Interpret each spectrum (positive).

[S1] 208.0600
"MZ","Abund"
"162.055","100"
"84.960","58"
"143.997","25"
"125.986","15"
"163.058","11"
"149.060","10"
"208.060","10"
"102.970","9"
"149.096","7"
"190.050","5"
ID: Reads as calcium adduct ion (CaC4H14N3O4+). tR 1.8 min.

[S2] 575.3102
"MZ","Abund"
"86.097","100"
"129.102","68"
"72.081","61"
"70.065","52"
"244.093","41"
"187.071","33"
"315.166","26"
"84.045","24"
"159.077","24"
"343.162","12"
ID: Low-mass fragments fit 86.097 C5H12N+, 84.045 C4H6NO+, 72.081 C4H10N+, 70.065 C4H8N+. Formula: undetermined. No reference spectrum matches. tR 1.8 min.

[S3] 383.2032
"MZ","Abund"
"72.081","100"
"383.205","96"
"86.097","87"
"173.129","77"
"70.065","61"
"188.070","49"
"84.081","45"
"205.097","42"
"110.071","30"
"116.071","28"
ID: Low-mass fragments fit 116.071 C5H10NO2+, 86.097 C5H12N+, 84.081 C5H10N+, 72.081 C4H10N+, 70.065 C4H8N+. Formula: undetermined. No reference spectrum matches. tR 1.8 min.

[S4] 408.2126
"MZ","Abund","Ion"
"86.096","100","C5H12N+"
"120.081","81","C8H10N+"
"233.165","47","C14H21N2O+"
"70.065","18","C4H8N+"
"72.081","14","C4H10N+"
"261.160","14","C15H21N2O2+"
"295.128","12","C14H19N2O5+"
"200.139","11","C9H18N3O2+"
"129.102","10","C6H13N2O+"
"148.060","10","C5H10NO4+"
ID: Tentatively Leu-Phe-Glu, CC(C)CC(N)C(=O)NC(Cc1ccccc1)C(=O)NC(CCC(=O)O)C(=O)O or a related isomer (C20H29N3O6, [M+H]+). tR 1.8 min.
Structure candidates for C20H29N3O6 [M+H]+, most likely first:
- Ile-Phe-Glu, CCC(C)C(N)C(=O)NC(Cc1ccccc1)C(=O)NC(CCC(=O)O)C(=O)O, p=0.17
- Leu-Phe-Glu, CC(C)CC(N)C(=O)NC(Cc1ccccc1)C(=O)NC(CCC(=O)O)C(=O)O, p=0.12
- something else, p=0.71

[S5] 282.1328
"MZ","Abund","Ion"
"70.065","100","C4H8N+"
"86.096","95","C5H12N+"
"237.075","82","C12H13O5+ (C2H7N lost)"
"120.081","79","C8H10N+"
"72.081","65","C4H10N+"
"84.081","58","C5H10N+"
"96.044","57","C5H6NO+"
"89.060","46","C4H9O2+"
"116.071","44","C5H10NO2+"
"81.070","23","C6H9+"
ID: Ion C14H20NO5+, likely [M+H]+ of C14H19NO5; structure open. A better scan would help confirm this. tR 1.8 min.

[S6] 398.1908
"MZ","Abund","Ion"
"398.191","100","C18H28N3O7+ (precursor)"
"352.187","67","C17H26N3O5+ (CH2O2 lost)"
"86.096","61","C5H12N+"
"70.065","51","C4H8N+"
"72.081","36","C4H10N+"
"116.070","29","C5H10NO2+"
"84.081","27","C5H10N+"
"129.102","25","C6H13N2O+"
"120.081","18","C8H10N+"
"334.177","18","C17H24N3O4+ (CH2O2 + H2O lost)"
ID: Best ion formula, uncertain: C18H28N3O7+. tR 1.8 min.

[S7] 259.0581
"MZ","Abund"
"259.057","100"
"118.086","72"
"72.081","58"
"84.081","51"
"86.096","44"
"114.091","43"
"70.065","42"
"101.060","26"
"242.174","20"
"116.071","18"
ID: Low-mass fragments fit 118.086 C5H12NO2+, 116.071 C5H10NO2+, 84.081 C5H10N+, 72.081 C4H10N+, 70.065 C4H8N+. Formula: undetermined. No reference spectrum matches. tR 1.8 min.

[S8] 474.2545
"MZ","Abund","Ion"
"86.097","100","C5H12N+"
"70.065","38","C4H8N+"
"187.144","30","C9H19N2O2+"
"72.081","30","C4H10N+"
"261.144","20","C11H21N2O5+"
"129.102","19","C6H13N2O+"
"215.139","18","C10H19N2O3+"
"116.070","17","C5H10NO2+"
"84.081","14","C5H10N+"
"102.055","14","C4H8NO2+"
ID: Best ion formula, uncertain: C20H36N5O8+. tR 1.8 min.

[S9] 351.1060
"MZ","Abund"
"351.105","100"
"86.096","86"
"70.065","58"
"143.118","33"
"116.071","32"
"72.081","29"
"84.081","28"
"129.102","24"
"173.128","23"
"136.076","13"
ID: Low-mass fragments fit 116.071 C5H10NO2+, 86.096 C5H12N+, 84.081 C5H10N+, 72.081 C4H10N+, 70.065 C4H8N+. Ranked ion formulas (unconfirmed): C11H20N4O7P+ 0.12. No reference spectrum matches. tR 1.9 min.

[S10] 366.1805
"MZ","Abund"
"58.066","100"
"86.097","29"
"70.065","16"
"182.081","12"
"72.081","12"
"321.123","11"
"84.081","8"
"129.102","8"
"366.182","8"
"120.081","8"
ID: Neutral losses: C2H7N to 321.123. Ranked ion formulas (unconfirmed): C21H24N3O3+ 0.52. The first would be C21H23N3O3 as [M+H]+. If C21H24N3O3+: peaks explained: 321.123 C19H17N2O3+, 182.081 C9H12NO3+, 129.102 C6H13N2O+, 120.081 C8H10N+, 86.097 C5H12N+, 84.081 C5H10N+, 72.081 C4H10N+, 70.065 C4H8N+, 58.066 C3H8N+. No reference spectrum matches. tR 1.9 min.

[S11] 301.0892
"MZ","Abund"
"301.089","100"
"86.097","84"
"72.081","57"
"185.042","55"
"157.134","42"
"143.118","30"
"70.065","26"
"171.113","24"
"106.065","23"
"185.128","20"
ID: Low-mass fragments fit 106.065 C7H8N+, 86.097 C5H12N+, 72.081 C4H10N+, 70.065 C4H8N+. Formula: undetermined. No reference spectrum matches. tR 1.9 min.

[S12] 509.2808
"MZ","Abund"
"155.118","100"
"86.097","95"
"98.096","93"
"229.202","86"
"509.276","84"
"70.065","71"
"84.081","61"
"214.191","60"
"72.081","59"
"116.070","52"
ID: Low-mass fragments fit 116.070 C5H10NO2+, 98.096 C6H12N+, 86.097 C5H12N+, 84.081 C5H10N+, 72.081 C4H10N+, 70.065 C4H8N+. Formula: undetermined. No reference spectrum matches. tR 1.9 min.

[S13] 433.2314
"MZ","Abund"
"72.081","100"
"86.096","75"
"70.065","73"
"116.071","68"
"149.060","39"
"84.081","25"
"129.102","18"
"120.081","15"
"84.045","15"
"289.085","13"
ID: Low-mass fragments fit 120.081 C8H10N+, 116.071 C5H10NO2+, 86.096 C5H12N+, 84.081 C5H10N+, 84.045 C4H6NO+, 72.081 C4H10N+, 70.065 C4H8N+. Formula: undetermined. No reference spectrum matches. tR 1.9 min.

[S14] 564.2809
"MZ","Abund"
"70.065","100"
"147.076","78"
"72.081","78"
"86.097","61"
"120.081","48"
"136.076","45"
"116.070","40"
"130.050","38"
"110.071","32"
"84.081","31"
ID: Low-mass fragments fit 147.076 C5H11N2O3+, 130.050 C5H8NO3+, 120.081 C8H10N+, 116.070 C5H10NO2+, 86.097 C5H12N+, 84.081 C5H10N+, 72.081 C4H10N+, 70.065 C4H8N+. Formula: undetermined. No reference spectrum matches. tR 1.9 min.

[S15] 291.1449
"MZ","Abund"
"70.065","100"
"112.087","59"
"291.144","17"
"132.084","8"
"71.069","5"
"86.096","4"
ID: Ranked ion formulas (unconfirmed): C14H19N4O3+ 0.76. The first would be C14H18N4O3 as [M+H]+. If C14H19N4O3+: peaks explained: 112.087 C5H10N3+, 86.096 C5H12N+, 70.065 C4H8N+. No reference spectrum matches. tR 1.9 min.

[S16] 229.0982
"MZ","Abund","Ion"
"229.098","100","C13H13N2O2+ (precursor)"
"183.092","70","C12H11N2+ (CH2O2 lost)"
"184.095","10",""
"163.941","5",""
"86.097","5",""
"116.070","5",""
"70.065","5","C4H8N+"
"188.070","4","C11H10NO2+ (C2H3N lost)"
"128.950","3",""
"84.081","3",""
ID: Best ion formula, uncertain: C13H13N2O2+. tR 1.9 min.
Structure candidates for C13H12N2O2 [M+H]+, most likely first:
- CC1=NC(C(=O)O)Cc2c1[nH]c1ccccc21, p=0.32
- something else, p=0.68

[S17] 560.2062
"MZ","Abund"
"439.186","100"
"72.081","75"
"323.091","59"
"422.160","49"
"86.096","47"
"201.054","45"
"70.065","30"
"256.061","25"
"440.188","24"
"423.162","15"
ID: Low-mass fragments fit 86.096 C5H12N+, 72.081 C4H10N+, 70.065 C4H8N+. Formula: undetermined. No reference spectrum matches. tR 1.9 min.

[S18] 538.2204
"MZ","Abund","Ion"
"72.081","100","C4H10N+"
"302.068","63","C12H16NO6S+"
"390.169","37",""
"86.096","36","C5H12N+"
"538.221","36","C25H36N3O8S+ (precursor)"
"70.065","29","C4H8N+"
"373.142","24",""
"84.081","20","C5H10N+"
"206.117","18","C12H16NO2+"
"116.071","17","C5H10NO2+"
ID: Ion C25H36N3O8S+, likely [M+H]+ of C25H35N3O8S; structure open. A better scan would help confirm this. tR 1.9 min.

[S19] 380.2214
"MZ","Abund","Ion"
"86.097","100","C5H12N+"
"120.081","65","C8H10N+"
"233.165","38","C14H21N2O+"
"72.081","32","C4H10N+"
"70.065","31","C4H8N+"
"136.076","17","C8H10NO+"
"84.081","15","C5H10N+"
"116.071","13","C5H10NO2+"
"129.102","12","C6H13N2O+"
"218.042","11",""
ID: Tentatively Leu-Phe-Thr, CC(C)CC(N)C(=O)NC(Cc1ccccc1)C(=O)NC(C(=O)O)C(C)O or a related isomer (C19H29N3O5, [M+H]+). tR 1.9 min.
Structure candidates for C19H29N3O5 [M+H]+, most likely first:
- Ile-Phe-Thr, CCC(C)C(N)C(=O)NC(Cc1ccccc1)C(=O)NC(C(=O)O)C(C)O, p=0.11
- Leu-Phe-Thr, CC(C)CC(N)C(=O)NC(Cc1ccccc1)C(=O)NC(C(=O)O)C(C)O, p=0.10
- something else, p=0.79

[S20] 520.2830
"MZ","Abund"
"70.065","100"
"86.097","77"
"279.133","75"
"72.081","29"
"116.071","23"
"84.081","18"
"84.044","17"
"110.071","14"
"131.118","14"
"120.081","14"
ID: Low-mass fragments fit 120.081 C8H10N+, 116.071 C5H10NO2+, 86.097 C5H12N+, 84.081 C5H10N+, 84.044 C4H6NO+, 72.081 C4H10N+, 70.065 C4H8N+. Formula: undetermined. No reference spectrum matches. tR 1.9 min.

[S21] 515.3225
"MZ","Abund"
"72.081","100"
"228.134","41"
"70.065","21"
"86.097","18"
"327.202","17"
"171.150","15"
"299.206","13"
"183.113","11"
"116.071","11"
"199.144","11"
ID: Low-mass fragments fit 116.071 C5H10NO2+, 86.097 C5H12N+, 72.081 C4H10N+, 70.065 C4H8N+. Formula: undetermined. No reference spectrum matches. tR 1.9 min.

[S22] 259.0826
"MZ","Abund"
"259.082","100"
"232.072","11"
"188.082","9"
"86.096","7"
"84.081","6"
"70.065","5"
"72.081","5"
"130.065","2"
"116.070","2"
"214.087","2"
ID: Ion C12H11N4O3+, likely [M+H]+ of C12H10N4O3; structure open. tR 1.9 min.

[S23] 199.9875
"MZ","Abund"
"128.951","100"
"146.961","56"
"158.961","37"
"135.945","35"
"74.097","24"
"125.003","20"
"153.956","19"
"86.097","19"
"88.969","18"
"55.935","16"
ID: Likely inorganic or metal-containing ion. tR 1.9 min.

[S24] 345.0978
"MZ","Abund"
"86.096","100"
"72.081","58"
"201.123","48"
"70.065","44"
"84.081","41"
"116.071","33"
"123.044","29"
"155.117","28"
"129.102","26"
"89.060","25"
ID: Low-mass fragments fit 116.071 C5H10NO2+, 89.060 C4H9O2+, 86.096 C5H12N+, 84.081 C5H10N+, 72.081 C4H10N+, 70.065 C4H8N+. Formula: undetermined. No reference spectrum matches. tR 1.9 min.

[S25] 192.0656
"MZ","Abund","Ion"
"146.060","100","C9H8NO+ (CH2O2 lost)"
"192.065","11","C10H10NO3+ (precursor)"
"147.063","11",""
ID: Tentatively 5-hydroxyindole-3-acetic acid, O=C(O)Cc1c[nH]c2ccc(O)cc12 (C10H9NO3, [M+H]+). tR 1.9 min.
Structure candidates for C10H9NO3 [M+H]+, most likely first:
- 5-hydroxyindole-3-acetic acid, O=C(O)Cc1c[nH]c2ccc(O)cc12, p=0.52
- (2-oxo-2,3-dihydro-1H-indol-3-yl)acetic acid, O=C(O)CC1C(O)=Nc2ccccc21, p=0.04
- something else, p=0.44

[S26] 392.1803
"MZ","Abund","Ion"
"70.065","100","C4H8N+"
"245.112","76","C10H17N2O5+"
"149.023","40","C8H5O3+"
"120.081","35","C8H10N+"
"86.096","30","C5H12N+"
"116.071","25","C5H10NO2+"
"136.076","17","C8H10NO+"
"217.133","17","C13H17N2O+"
"72.081","10","C4H10N+"
"216.088","10","C9H14NO5+"
ID: Best ion formula, uncertain: C19H26N3O6+. This ion alone may not settle the call. tR 1.9 min.

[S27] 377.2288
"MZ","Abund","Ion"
"323.196","100","C17H27N2O4+ (3 H2O lost)"
"70.065","70","C4H8N+"
"86.096","65","C5H12N+"
"200.128","58","C10H18NO3+"
"164.107","39","C10H14NO+"
"185.092","28","C8H13N2O3+"
"324.199","22",""
"295.096","21",""
"120.081","19","C8H10N+"
"263.139","17","C14H19N2O3+"
ID: Ion C17H33N2O7+, likely [M+H]+ of C17H32N2O7; structure open. tR 1.9 min.

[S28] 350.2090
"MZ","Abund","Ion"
"86.097","100","C5H12N+"
"120.081","72","C8H10N+"
"123.055","51","C6H7N2O+"
"233.165","39","C14H21N2O+"
"143.081","37","C6H11N2O2+"
"70.065","24","C4H8N+"
"191.085","23","C15H11+"
"236.139","22","C12H18N3O2+"
"350.209","21","C18H28N3O4+ (precursor)"
"72.081","20","C4H10N+"
ID: Tentatively Leu-Ala-Phe, CC(C)CC(N)C(=O)NC(C)C(=O)NC(Cc1ccccc1)C(=O)O or a related isomer (C18H27N3O4, [M+H]+). Class: Polypeptides. tR 1.9 min.

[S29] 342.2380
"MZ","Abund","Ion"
"86.097","100","C5H12N+"
"301.072","92",""
"116.071","66","C5H10NO2+"
"70.065","41","C4H8N+"
"199.181","38","C11H23N2O+"
"309.144","33",""
"302.074","17",""
"229.155","17","C11H21N2O3+"
"227.176","15","C12H23N2O2+"
"326.171","15",""
ID: Tentatively Ile-Ile-Pro, CCC(C)C(N)C(=O)NC(C(=O)N1CCCC1C(=O)O)C(C)CC or a related isomer (C17H31N3O4, [M+H]+). Class: Carboxylic acids and derivatives. tR 2.0 min.
Structure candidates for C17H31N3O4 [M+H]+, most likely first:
- Ile-Ile-Pro, CCC(C)C(N)C(=O)NC(C(=O)N1CCCC1C(=O)O)C(C)CC, p=0.23
- Ile-Leu-Pro, CCC(C)C(N)C(=O)NC(CC(C)C)C(=O)N1CCCC1C(=O)O, p=0.08
- Leu-Ile-Pro, CCC(C)C(NC(=O)C(N)CC(C)C)C(=O)N1CCCC1C(=O)O, p=0.05
- Leu-Leu-Pro, CC(C)CC(N)C(=O)NC(CC(C)C)C(=O)N1CCCC1C(=O)O, p=0.05
- something else, p=0.59

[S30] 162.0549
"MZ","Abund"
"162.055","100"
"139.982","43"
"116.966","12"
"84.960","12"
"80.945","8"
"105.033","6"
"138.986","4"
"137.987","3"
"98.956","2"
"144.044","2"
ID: Reads as magnesium adduct ion (MgC3H12N3OS+). tR 2.0 min.

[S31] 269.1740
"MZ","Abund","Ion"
"269.174","100","C15H25O4+ (precursor)"
"233.154","52","C15H21O2+ (2 H2O lost)"
"251.164","32","C15H23O3+ (H2O lost)"
"225.091","30",""
"179.107","29","C11H15O2+ (C4H10O2 lost)"
"191.143","28","C13H19O+ (C2H6O3 lost)"
"95.086","25","C7H11+"
"135.080","24","C9H11O+"
"151.112","24","C10H15O+"
"93.070","22","C7H9+"
ID: Ion C15H25O4+, likely [M+H]+ of C15H24O4; structure open. tR 2.0 min.

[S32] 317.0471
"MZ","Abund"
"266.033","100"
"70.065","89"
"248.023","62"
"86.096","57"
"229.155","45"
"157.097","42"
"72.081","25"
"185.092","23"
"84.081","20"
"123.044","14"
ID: Low-mass fragments fit 86.096 C5H12N+, 84.081 C5H10N+, 72.081 C4H10N+, 70.065 C4H8N+. Formula: undetermined. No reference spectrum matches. tR 2.0 min.

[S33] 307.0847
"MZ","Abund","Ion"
"307.085","100","C13H15N4O3S+ (precursor)"
"204.044","39","C6H10N3O3S+"
"124.087","32","C6H10N3+ (*Nc1nc(C)cc(C)n1)"
"184.006","23","C7H6NO3S+ (*S(=O)(=O)c1ccc(NC=O)cc1)"
"241.108","14","C13H13N4O+ (H2O2S lost)"
"148.050","11","C7H6N3O+"
"136.039","10","C7H6NO2+"
"123.079","10","C6H9N3+•"
"120.044","7","C7H6NO+ (*c1ccc(NC=O)cc1)"
"93.034","4","C6H5O+"
ID: [M+H]+ of C13H14N4O3S, probably Cc1cc(C)nc(NS(=O)(=O)c2ccc(NC=O)cc2)n1. tR 2.0 min.
Structure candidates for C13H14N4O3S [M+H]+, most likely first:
- Cc1cc(C)nc(NS(=O)(=O)c2ccc(NC=O)cc2)n1, p=0.73
- something else, p=0.27

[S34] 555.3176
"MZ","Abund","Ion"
"100.076","100","C5H10NO+"
"555.318","44","C30H43N4O6+ (precursor)"
"537.306","18","C30H41N4O5+ (H2O lost)"
"155.118","17","C8H15N2O+"
"171.149","14","C9H19N2O+"
"70.065","8","C4H8N+"
"72.081","7","C4H10N+"
"538.311","7",""
"129.139","6","C7H17N2+"
"225.092","6","C15H13O2+"
ID: Ion C30H43N4O6+, likely [M+H]+ of C30H42N4O6; structure open. A better scan would help confirm this. tR 2.0 min.

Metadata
Sample origin: Mus musculus
Acquired on: Q Exactive
Material: feces
Method: C18 UHPLC, Q Exactive, positive mode
Strain: C57BL/6N
Dataset: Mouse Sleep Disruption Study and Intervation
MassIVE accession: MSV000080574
